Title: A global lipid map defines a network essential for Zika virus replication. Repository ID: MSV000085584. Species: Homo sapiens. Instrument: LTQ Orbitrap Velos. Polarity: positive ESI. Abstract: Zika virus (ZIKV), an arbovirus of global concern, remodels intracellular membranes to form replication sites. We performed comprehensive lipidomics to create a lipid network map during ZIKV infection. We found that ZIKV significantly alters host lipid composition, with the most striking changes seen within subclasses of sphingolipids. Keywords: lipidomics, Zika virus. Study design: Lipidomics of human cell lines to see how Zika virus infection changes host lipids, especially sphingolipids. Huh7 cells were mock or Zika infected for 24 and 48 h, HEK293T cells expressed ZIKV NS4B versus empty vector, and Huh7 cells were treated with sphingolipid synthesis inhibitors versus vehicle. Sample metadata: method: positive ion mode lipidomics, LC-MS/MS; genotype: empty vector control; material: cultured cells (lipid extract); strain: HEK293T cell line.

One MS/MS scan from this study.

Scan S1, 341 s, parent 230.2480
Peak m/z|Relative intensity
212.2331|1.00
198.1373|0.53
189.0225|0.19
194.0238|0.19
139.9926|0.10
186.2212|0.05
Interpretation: Ion formula probably C14H32NO+. Some main peaks are unassigned, so the spectrum may be mixed.
